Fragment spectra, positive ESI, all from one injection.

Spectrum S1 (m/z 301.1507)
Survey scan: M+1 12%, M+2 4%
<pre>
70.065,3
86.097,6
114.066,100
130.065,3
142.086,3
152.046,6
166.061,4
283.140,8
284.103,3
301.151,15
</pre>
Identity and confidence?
C12H21N4O5+; most likely C12H20N4O5 as [M+H]+. No structure assigned. A better scan would help confirm this. (p = 0.80). RT = 5.5 min Collision energy 30.
Assigned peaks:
  301.151 = precursor
  283.140 = C12H19N4O4+ (loss of H2O)
  166.061 = C7H8N3O2+
  152.046 = C6H6N3O2+
  114.066 = C4H8N3O+
  86.097 = C5H12N+

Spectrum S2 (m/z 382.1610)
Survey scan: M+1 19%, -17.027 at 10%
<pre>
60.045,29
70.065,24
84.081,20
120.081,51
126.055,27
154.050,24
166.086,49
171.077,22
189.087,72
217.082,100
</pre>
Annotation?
[M+H]+ of C17H23N3O7; a weak lead is Asp-Thr-Phe, CC(O)C(NC(=O)C(N)CC(=O)O)C(=O)NC(Cc1ccccc1)C(=O)O or something close to it. (p = 0.52). RT = 5.5 min Collision energy 30.
Assigned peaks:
  217.082 = C8H13N2O5+
  189.087 = C7H13N2O4+
  171.077 = C7H11N2O3+
  166.086 = C9H12NO2+
  154.050 = C7H8NO3+
  126.055 = C6H8NO2+
  120.081 = C8H10N+
  84.081 = C5H10N+
  70.065 = C4H8N+
  60.045 = C2H6NO+
Candidates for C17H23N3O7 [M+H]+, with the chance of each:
  Thr-Asp-Phe, CC(O)C(N)C(=O)NC(CC(=O)O)C(=O)NC(Cc1ccccc1)C(=O)O: 0.11
  Asp-Thr-Phe, CC(O)C(NC(=O)C(N)CC(=O)O)C(=O)NC(Cc1ccccc1)C(=O)O: 0.07
  Glu-Ser-Phe, NC(CCC(=O)O)C(=O)NC(CO)C(=O)NC(Cc1ccccc1)C(=O)O: 0.03
  something else: 0.79

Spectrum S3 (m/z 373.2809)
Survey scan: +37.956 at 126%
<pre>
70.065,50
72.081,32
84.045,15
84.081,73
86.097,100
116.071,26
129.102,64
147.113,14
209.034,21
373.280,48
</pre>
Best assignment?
[M+H]+ of C18H36N4O4; a weak lead is Lys-Ile-Leu, CCC(C)C(NC(=O)C(N)CCCCN)C(=O)NC(CC(C)C)C(=O)O or something close to it. Likely class: Polypeptides. (p = 0.52). RT = 5.6 min Collision energy 30.
Assigned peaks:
  373.280 = precursor
  147.113 = C6H15N2O2+
  129.102 = C6H13N2O+
  116.071 = C5H10NO2+
  86.097 = C5H12N+
  84.081 = C5H10N+
  84.045 = C4H6NO+
  72.081 = C4H10N+
  70.065 = C4H8N+

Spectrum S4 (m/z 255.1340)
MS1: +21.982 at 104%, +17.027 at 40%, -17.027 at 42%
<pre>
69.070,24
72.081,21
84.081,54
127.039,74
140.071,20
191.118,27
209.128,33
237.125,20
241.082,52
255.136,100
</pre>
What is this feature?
Losses from the precursor: CH2O2 to 209.128, CH2O2 + H2O to 191.118. Small ions: 140.071 C7H10NO2+, 127.039 C6H7O3+, 84.081 C5H10N+, 72.081 C4H10N+, 69.070 C5H9+. Possible markers: 84.081 (lysine or pipecolate immonium). RT = 5.6 min Collision energy 30.

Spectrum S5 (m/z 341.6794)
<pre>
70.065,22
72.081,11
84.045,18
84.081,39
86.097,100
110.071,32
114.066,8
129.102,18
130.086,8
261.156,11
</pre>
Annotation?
Small ions: 130.086 C6H12NO2+, 129.102 C6H13N2O+, 114.066 C4H8N3O+, 110.071 C5H8N3+, 86.097 C5H12N+, 84.081 C5H10N+, 84.045 C4H6NO+, 72.081 C4H10N+, 70.065 C4H8N+. Possible markers: 110.071 (histidine immonium), 86.097 (leucine or isoleucine immonium), 84.081 (lysine or pipecolate immonium). RT = 5.6 min Collision energy 30.

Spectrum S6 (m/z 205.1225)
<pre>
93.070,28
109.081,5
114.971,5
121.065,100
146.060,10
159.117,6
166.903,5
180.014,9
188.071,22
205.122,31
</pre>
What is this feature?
Ion formula C13H17O2+; adduct and structure open. A better scan would help confirm this. (p = 0.98). RT = 5.6 min Collision energy 30.
Assigned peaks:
  205.122 = precursor
  159.117 = C12H15+ (loss of CH2O2)
  121.065 = C8H9O+ (loss of C5H8O)
  93.070 = C7H9+

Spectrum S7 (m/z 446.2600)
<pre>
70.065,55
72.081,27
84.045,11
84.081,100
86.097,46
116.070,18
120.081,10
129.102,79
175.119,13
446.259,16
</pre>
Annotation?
Small ions: 129.102 C6H13N2O+, 120.081 C8H10N+, 116.070 C5H10NO2+, 86.097 C5H12N+, 84.081 C5H10N+, 84.045 C4H6NO+, 72.081 C4H10N+, 70.065 C4H8N+. Possible markers: 86.097 (leucine or isoleucine immonium), 84.081 (lysine or pipecolate immonium), 70.065 (proline immonium). Tentative formulas, best first: C19H36N5O7+ (86% of fragment height). RT = 5.6 min Collision energy 30.

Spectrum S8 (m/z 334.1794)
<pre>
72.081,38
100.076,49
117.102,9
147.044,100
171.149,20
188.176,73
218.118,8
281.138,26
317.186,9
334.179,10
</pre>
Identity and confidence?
Small ions: 171.149 C9H19N2O+, 117.102 C5H13N2O+, 100.076 C5H10NO+, 72.081 C4H10N+. The spectrum may be mixed. RT = 5.6 min Collision energy 30.

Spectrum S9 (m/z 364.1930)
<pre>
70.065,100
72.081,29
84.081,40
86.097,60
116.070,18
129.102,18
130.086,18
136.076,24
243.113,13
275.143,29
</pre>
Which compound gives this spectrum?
Small ions: 136.076 C8H10NO+, 130.086 C6H12NO2+, 129.102 C6H13N2O+, 116.070 C5H10NO2+, 86.097 C5H12N+, 84.081 C5H10N+, 72.081 C4H10N+, 70.065 C4H8N+. Possible markers: 136.076 (tyrosine immonium), 86.097 (leucine or isoleucine immonium), 84.081 (lysine or pipecolate immonium). The spectrum may be mixed. RT = 5.7 min Collision energy 30.

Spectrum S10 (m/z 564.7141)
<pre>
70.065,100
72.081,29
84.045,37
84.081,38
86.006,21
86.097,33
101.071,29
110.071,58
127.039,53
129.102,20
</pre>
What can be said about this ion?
Small ions: 129.102 C6H13N2O+, 127.039 C6H7O3+, 110.071 C5H8N3+, 101.071 C4H9N2O+, 86.097 C5H12N+, 84.081 C5H10N+, 84.045 C4H6NO+, 72.081 C4H10N+, 70.065 C4H8N+. Possible markers: 110.071 (histidine immonium), 86.097 (leucine or isoleucine immonium), 84.081 (lysine or pipecolate immonium). RT = 5.7 min Collision energy 30.

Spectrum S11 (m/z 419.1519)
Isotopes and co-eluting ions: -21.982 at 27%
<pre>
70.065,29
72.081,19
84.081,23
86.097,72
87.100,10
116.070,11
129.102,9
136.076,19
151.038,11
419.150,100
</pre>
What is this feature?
Small ions: 136.076 C8H10NO+, 86.097 C5H12N+, 84.081 C5H10N+, 72.081 C4H10N+, 70.065 C4H8N+. Possible markers: 136.076 (tyrosine immonium), 86.097 (leucine or isoleucine immonium), 84.081 (lysine or pipecolate immonium). RT = 5.7 min Collision energy 30.

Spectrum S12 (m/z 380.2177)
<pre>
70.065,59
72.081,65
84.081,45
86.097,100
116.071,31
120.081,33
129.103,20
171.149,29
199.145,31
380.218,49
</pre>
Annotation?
[M+H]+ of C19H29N3O5; a weak lead is Val-Val-Tyr, CC(C)C(N)C(=O)NC(C(=O)NC(Cc1ccc(O)cc1)C(=O)O)C(C)C or something close to it. Likely class: Polypeptides. A better scan would help confirm this. (p = 0.62). RT = 5.7 min Collision energy 30.
Assigned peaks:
  380.218 = precursor
  199.145 = C10H19N2O2+
  171.149 = C9H19N2O+
  129.103 = C6H13N2O+
  120.081 = C8H10N+
  116.071 = C5H10NO2+
  86.097 = C5H12N+
  84.081 = C5H10N+
  72.081 = C4H10N+
  70.065 = C4H8N+
Candidates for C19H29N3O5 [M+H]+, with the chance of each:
  Val-Val-Tyr, CC(C)C(N)C(=O)NC(C(=O)NC(Cc1ccc(O)cc1)C(=O)O)C(C)C: 0.62
  something else: 0.38

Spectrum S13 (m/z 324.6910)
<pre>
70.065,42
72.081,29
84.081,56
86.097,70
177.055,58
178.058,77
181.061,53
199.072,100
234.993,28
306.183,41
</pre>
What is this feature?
Small ions: 86.097 C5H12N+, 84.081 C5H10N+, 72.081 C4H10N+, 70.065 C4H8N+. Possible markers: 86.097 (leucine or isoleucine immonium), 84.081 (lysine or pipecolate immonium), 70.065 (proline immonium). The spectrum may be mixed. RT = 5.7 min Collision energy 30.

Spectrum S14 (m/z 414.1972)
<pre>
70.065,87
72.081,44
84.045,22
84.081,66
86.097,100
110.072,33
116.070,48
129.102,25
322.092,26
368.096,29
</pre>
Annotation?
Small ions: 129.102 C6H13N2O+, 116.070 C5H10NO2+, 110.072 C5H8N3+, 86.097 C5H12N+, 84.081 C5H10N+, 84.045 C4H6NO+, 72.081 C4H10N+, 70.065 C4H8N+. Possible markers: 110.072 (histidine immonium), 86.097 (leucine or isoleucine immonium), 84.081 (lysine or pipecolate immonium). RT = 5.7 min Collision energy 30.

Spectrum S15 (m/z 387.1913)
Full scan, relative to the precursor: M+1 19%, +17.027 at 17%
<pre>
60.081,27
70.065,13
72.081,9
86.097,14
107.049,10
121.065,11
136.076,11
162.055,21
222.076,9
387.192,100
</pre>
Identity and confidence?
C21H27N2O5+; most likely C21H27N2O5 as [M]+. No structure assigned. (p = 0.87). RT = 5.8 min Collision energy 30.
Assigned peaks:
  387.192 = precursor
  222.076 = C11H12NO4+
  162.055 = C9H8NO2+
  136.076 = C8H10NO+
  121.065 = C8H9O+
  107.049 = C7H7O+
  86.097 = C5H12N+
  72.081 = C4H10N+
  70.065 = C4H8N+
  60.081 = C3H10N+
Candidates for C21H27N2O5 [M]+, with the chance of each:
  C[N+](C)(C)C(Cc1ccc(O)cc1)C(=O)NC(Cc1ccc(O)cc1)C(=O)O (in silico): 0.22
  something else: 0.78

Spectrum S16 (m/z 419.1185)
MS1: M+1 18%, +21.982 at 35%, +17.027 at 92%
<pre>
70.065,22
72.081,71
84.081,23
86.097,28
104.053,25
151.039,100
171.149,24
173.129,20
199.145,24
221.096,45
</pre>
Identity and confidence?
Small ions: 173.129 C8H17N2O2+, 171.149 C9H19N2O+, 86.097 C5H12N+, 84.081 C5H10N+, 72.081 C4H10N+, 70.065 C4H8N+. Possible markers: 86.097 (leucine or isoleucine immonium), 84.081 (lysine or pipecolate immonium), 70.065 (proline immonium). RT = 5.8 min Collision energy 30.

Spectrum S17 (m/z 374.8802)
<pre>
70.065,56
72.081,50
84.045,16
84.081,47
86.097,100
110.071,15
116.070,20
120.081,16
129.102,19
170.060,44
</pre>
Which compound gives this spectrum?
Small ions: 129.102 C6H13N2O+, 120.081 C8H10N+, 116.070 C5H10NO2+, 110.071 C5H8N3+, 86.097 C5H12N+, 84.081 C5H10N+, 84.045 C4H6NO+, 72.081 C4H10N+, 70.065 C4H8N+. Possible markers: 120.081 (phenylalanine immonium), 86.097 (leucine or isoleucine immonium), 84.081 (lysine or pipecolate immonium). RT = 5.8 min Collision energy 30.

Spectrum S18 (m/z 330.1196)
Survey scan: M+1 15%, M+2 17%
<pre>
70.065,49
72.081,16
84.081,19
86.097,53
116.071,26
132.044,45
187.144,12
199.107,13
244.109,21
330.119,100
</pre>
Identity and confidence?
C15H16N5O4+; most likely C15H15N5O4 as [M+H]+. No structure assigned. A better scan would help confirm this. (p = 0.72). RT = 5.8 min Collision energy 30.
Assigned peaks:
  330.119 = precursor
  244.109 = C13H14N3O2+ (loss of C2H2N2O2)
  132.044 = C8H6NO+
  116.071 = C5H10NO2+
  84.081 = C5H10N+
  72.081 = C4H10N+
  70.065 = C4H8N+

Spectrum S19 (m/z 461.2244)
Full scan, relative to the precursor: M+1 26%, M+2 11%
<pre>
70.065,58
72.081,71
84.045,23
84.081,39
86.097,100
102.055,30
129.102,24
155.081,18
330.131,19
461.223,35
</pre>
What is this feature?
C19H33N4O9+; most likely C19H32N4O9 as [M+H]+. No structure assigned. (p = 0.87). RT = 5.8 min Collision energy 30.
Assigned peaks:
  461.223 = precursor
  155.081 = C7H11N2O2+
  129.102 = C6H13N2O+
  102.055 = C4H8NO2+
  86.097 = C5H12N+
  84.081 = C5H10N+
  84.045 = C4H6NO+
  72.081 = C4H10N+
  70.065 = C4H8N+

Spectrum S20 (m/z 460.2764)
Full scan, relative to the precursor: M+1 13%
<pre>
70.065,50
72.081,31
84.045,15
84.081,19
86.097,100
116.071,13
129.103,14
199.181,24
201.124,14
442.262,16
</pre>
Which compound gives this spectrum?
C20H38N5O7+; most likely C20H37N5O7 as [M+H]+. No structure assigned. (p = 0.89). RT = 5.8 min Collision energy 30.
Assigned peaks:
  201.124 = C9H17N2O3+
  199.181 = C11H23N2O+
  129.103 = C6H13N2O+
  116.071 = C5H10NO2+
  86.097 = C5H12N+
  84.081 = C5H10N+
  84.045 = C4H6NO+
  72.081 = C4H10N+
  70.065 = C4H8N+

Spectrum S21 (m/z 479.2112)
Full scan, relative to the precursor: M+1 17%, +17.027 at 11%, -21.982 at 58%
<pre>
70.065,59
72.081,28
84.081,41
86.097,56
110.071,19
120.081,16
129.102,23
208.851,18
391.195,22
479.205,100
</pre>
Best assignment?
Small ions: 129.102 C6H13N2O+, 120.081 C8H10N+, 110.071 C5H8N3+, 86.097 C5H12N+, 84.081 C5H10N+, 72.081 C4H10N+, 70.065 C4H8N+. Possible markers: 120.081 (phenylalanine immonium), 110.071 (histidine immonium), 86.097 (leucine or isoleucine immonium). Tentative formulas, best first: C20H32N4NaO8+ (87% of fragment height). RT = 5.8 min Collision energy 30.

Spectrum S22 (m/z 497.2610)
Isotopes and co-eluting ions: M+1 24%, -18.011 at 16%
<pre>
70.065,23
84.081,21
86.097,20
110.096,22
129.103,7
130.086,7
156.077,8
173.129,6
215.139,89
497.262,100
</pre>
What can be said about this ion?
Tentative formulas, best first: C23H37N4O8+ (89% of fragment height). Top candidate: [M+H]+ of C23H36N4O8. Assuming C23H37N4O8+: fragments: 215.139 C10H19N2O3+, 173.129 C8H17N2O2+, 156.077 C6H10N3O2+, 130.086 C6H12NO2+, 129.103 C6H13N2O+, 110.096 C7H12N+, 86.097 C5H12N+, 84.081 C5H10N+, 70.065 C4H8N+. RT = 5.8 min Collision energy 30.

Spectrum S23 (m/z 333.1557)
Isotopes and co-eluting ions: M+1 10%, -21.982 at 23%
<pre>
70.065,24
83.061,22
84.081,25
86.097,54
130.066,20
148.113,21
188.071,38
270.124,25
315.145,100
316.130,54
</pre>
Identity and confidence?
[M+H]+ of C16H20N4O4; a weak lead is Glutaminyl-tryptophan, NC(=O)CCC(N)C(=O)NC(Cc1c[nH]c2ccccc12)C(=O)O or something close to it. (p = 0.62). RT = 5.9 min Collision energy 30.
Assigned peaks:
  316.130 = C16H18N3O4+ (loss of NH3)
  315.145 = C16H19N4O3+ (loss of H2O)
  270.124 = C15H16N3O2+ (loss of CH5NO2)
  188.071 = C11H10NO2+
  148.113 = C10H14N+
  130.066 = C9H8N+
  86.097 = C5H12N+
  84.081 = C5H10N+
  83.061 = C4H7N2+
  70.065 = C4H8N+
Candidates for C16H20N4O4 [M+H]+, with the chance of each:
  Glutaminyl-tryptophan, NC(=O)CCC(N)C(=O)NC(Cc1c[nH]c2ccccc12)C(=O)O: 0.62
  NC(=O)C(N)CCC(=O)NC(Cc1c[nH]c2ccccc12)C(=O)O: 0.04
  something else: 0.34

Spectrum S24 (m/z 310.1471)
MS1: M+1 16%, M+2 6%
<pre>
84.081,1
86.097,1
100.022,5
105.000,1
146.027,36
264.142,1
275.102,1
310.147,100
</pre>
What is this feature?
C16H24NO3S+; most likely C16H23NO3S as [M+H]+. No structure assigned. Likely class: Carboxylic acids and derivatives. A better scan would help confirm this. (p = 0.92). RT = 5.9 min Collision energy 30.
Assigned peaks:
  310.147 = precursor
  146.027 = C5H8NO2S+
  105.000 = C3H5O2S+
  100.022 = C4H6NS+
Candidates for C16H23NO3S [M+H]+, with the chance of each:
  CCC(C)(C)c1ccc(OCC2NC(C(=O)O)CS2)cc1: 0.15
  Cc1ccc(C(C)(C)C)c(OCC2NC(C(=O)O)CS2)c1: 0.04
  something else: 0.81

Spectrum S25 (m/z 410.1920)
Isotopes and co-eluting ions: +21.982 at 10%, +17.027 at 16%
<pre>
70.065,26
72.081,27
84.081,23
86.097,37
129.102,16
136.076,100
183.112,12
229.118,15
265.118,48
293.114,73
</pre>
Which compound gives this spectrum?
[M+H]+ of C19H27N3O7; a weak lead is Glu-Tyr-Val, CC(C)C(NC(=O)C(Cc1ccc(O)cc1)NC(=O)C(N)CCC(=O)O)C(=O)O or something close to it. (p = 0.51). RT = 5.9 min Collision energy 30.
Assigned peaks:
  293.114 = C14H17N2O5+
  265.118 = C13H17N2O4+
  229.118 = C10H17N2O4+
  183.112 = C9H15N2O2+
  136.076 = C8H10NO+
  129.102 = C6H13N2O+
  86.097 = C5H12N+
  84.081 = C5H10N+
  72.081 = C4H10N+
  70.065 = C4H8N+
Candidates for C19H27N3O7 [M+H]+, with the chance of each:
  Tyr-Glu-Val, CC(C)C(NC(=O)C(CCC(=O)O)NC(=O)C(N)Cc1ccc(O)cc1)C(=O)O: 0.14
  Glu-Tyr-Val, CC(C)C(NC(=O)C(Cc1ccc(O)cc1)NC(=O)C(N)CCC(=O)O)C(=O)O: 0.05
  something else: 0.81

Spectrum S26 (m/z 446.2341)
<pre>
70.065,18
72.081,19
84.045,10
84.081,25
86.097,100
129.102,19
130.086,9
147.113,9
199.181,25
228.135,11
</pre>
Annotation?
Small ions: 147.113 C6H15N2O2+, 130.086 C6H12NO2+, 129.102 C6H13N2O+, 86.097 C5H12N+, 84.081 C5H10N+, 84.045 C4H6NO+, 72.081 C4H10N+, 70.065 C4H8N+. Possible markers: 86.097 (leucine or isoleucine immonium), 84.081 (lysine or pipecolate immonium), 70.065 (proline immonium). The spectrum may be mixed. RT = 5.9 min Collision energy 30.

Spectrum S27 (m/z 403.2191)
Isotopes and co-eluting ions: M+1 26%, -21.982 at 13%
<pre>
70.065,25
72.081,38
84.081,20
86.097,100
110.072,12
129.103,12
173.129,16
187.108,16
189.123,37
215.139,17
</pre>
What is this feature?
C17H31N4O7+; most likely C17H30N4O7 as [M+H]+. No structure assigned. (p = 0.89). RT = 5.9 min Collision energy 30.
Assigned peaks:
  215.139 = C10H19N2O3+
  189.123 = C8H17N2O3+
  187.108 = C8H15N2O3+
  173.129 = C8H17N2O2+
  129.103 = C6H13N2O+
  110.072 = C5H8N3+
  86.097 = C5H12N+
  84.081 = C5H10N+
  72.081 = C4H10N+
  70.065 = C4H8N+

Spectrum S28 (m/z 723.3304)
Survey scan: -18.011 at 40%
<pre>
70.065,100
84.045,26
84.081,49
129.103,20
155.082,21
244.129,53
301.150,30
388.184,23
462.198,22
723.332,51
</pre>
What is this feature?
Ion formula probably C31H47N8O12+. (p = 0.67). RT = 6.0 min Collision energy 30.
Assigned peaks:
  723.332 = precursor
  244.129 = C10H18N3O4+
  155.082 = C7H11N2O2+
  129.103 = C6H13N2O+
  84.081 = C5H10N+
  84.045 = C4H6NO+
  70.065 = C4H8N+
Candidates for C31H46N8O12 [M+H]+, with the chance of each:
  CC(NC(=O)CNC(=O)C1CCCN1C(=O)CNC(=O)C(CO)NC(=O)C(NC(=O)C(Cc1ccccc1)NC(=O)C(N)CO)C(C)O)C(=O)O (in silico): 0.11
  something else: 0.89

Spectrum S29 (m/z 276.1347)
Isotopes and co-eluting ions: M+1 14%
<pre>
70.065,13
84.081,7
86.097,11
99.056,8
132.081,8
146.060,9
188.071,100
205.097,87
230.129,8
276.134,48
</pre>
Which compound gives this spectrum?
Likely Alanyl-tryptophan, CC(N)C(=O)NC(Cc1c[nH]c2ccccc12)C(=O)O or a close isomer (C14H17N3O3, [M+H]+). Likely class: Carboxylic acids and derivatives. (p = 0.72). RT = 6.0 min Collision energy 30.
Assigned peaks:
  276.134 = precursor
  230.129 = C13H16N3O+ (loss of CH2O2)
  205.097 = C11H13N2O2+ (loss of C3H5NO)
  188.071 = C11H10NO2+ (loss of C3H8N2O)
  146.060 = C9H8NO+
  132.081 = C9H10N+
  99.056 = C4H7N2O+
  86.097 = C5H12N+
  84.081 = C5H10N+
  70.065 = C4H8N+
Candidates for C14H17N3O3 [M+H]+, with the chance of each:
  Alanyl-tryptophan, CC(N)C(=O)NC(Cc1c[nH]c2ccccc12)C(=O)O: 0.72
  something else: 0.28

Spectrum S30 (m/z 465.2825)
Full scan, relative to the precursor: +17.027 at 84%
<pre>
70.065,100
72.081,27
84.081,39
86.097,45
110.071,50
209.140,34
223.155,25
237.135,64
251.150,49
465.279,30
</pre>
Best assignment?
C22H37N6O5+; most likely C22H36N6O5 as [M+H]+. No structure assigned. Likely class: Polypeptides. A better scan would help confirm this. (p = 0.90). RT = 6.0 min Collision energy 30.
Assigned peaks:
  465.279 = precursor
  251.150 = C12H19N4O2+
  237.135 = C11H17N4O2+
  223.155 = C11H19N4O+
  209.140 = C10H17N4O+
  110.071 = C5H8N3+
  86.097 = C5H12N+
  84.081 = C5H10N+
  72.081 = C4H10N+
  70.065 = C4H8N+
Candidates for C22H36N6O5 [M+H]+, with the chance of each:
  CC(C)CC(N)C(=O)NC(Cc1cnc[nH]1)C(=O)N1CCCC1C(=O)NC(C(=O)O)C(C)C (in silico): 0.10
  CCC(C)C(N)C(=O)NC(Cc1cnc[nH]1)C(=O)N1CCCC1C(=O)NC(C(=O)O)C(C)C (in silico): 0.04
  something else: 0.86

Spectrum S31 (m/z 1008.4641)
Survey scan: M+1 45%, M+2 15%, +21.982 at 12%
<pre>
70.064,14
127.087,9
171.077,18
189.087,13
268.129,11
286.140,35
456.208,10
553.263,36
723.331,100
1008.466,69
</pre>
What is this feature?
Small ions: 171.077 C7H11N2O3+, 127.087 C6H11N2O+. RT = 6.0 min Collision energy 30.

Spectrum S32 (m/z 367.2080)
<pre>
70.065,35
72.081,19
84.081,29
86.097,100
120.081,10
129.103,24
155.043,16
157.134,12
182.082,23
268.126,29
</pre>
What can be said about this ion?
Small ions: 157.134 C8H17N2O+, 129.103 C6H13N2O+, 120.081 C8H10N+, 86.097 C5H12N+, 84.081 C5H10N+, 72.081 C4H10N+, 70.065 C4H8N+. Possible markers: 86.097 (leucine or isoleucine immonium), 84.081 (lysine or pipecolate immonium), 70.065 (proline immonium). The spectrum may be mixed. RT = 6.0 min Collision energy 30.

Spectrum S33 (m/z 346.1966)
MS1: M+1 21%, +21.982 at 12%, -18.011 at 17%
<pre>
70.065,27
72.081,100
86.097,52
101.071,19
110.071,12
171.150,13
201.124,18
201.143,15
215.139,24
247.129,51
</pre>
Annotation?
C15H28N3O6+; most likely C15H27N3O6 as [M+H]+. No structure assigned. A better scan would help confirm this. (p = 0.91). RT = 6.0 min Collision energy 30.
Assigned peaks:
  247.129 = C10H19N2O5+ (loss of C5H9NO)
  215.139 = C10H19N2O3+
  201.124 = C9H17N2O3+
  171.150 = C9H19N2O+
  110.071 = C5H8N3+
  101.071 = C4H9N2O+
  86.097 = C5H12N+
  72.081 = C4H10N+
  70.065 = C4H8N+
Candidates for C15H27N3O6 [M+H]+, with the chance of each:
  Val-Asp-Ile, CCC(C)C(NC(=O)C(CC(=O)O)NC(=O)C(N)C(C)C)C(=O)O: 0.06
  Val-Asp-Leu, CC(C)CC(NC(=O)C(CC(=O)O)NC(=O)C(N)C(C)C)C(=O)O: 0.06
  something else: 0.88

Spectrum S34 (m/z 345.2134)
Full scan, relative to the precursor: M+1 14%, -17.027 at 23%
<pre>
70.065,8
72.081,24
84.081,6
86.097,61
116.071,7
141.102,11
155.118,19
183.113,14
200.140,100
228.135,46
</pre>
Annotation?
[M+H]+ of C15H28N4O5; a weak lead is Asn-Ile-Val, CCC(C)C(NC(=O)C(N)CC(N)=O)C(=O)NC(C(=O)O)C(C)C or something close to it. (p = 0.52). RT = 6.0 min Collision energy 30.
Assigned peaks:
  228.135 = C10H18N3O3+
  200.140 = C9H18N3O2+
  183.113 = C9H15N2O2+
  155.118 = C8H15N2O+
  141.102 = C7H13N2O+
  116.071 = C5H10NO2+
  86.097 = C5H12N+
  84.081 = C5H10N+
  72.081 = C4H10N+
  70.065 = C4H8N+
Candidates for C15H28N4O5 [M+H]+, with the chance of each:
  Asn-Ile-Val, CCC(C)C(NC(=O)C(N)CC(N)=O)C(=O)NC(C(=O)O)C(C)C: 0.29
  Asn-Leu-Val, CC(C)CC(NC(=O)C(N)CC(N)=O)C(=O)NC(C(=O)O)C(C)C: 0.07
  something else: 0.64

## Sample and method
MS platform: Thermo Q Exactive Orbitrap
Run type: pooled QC
Sample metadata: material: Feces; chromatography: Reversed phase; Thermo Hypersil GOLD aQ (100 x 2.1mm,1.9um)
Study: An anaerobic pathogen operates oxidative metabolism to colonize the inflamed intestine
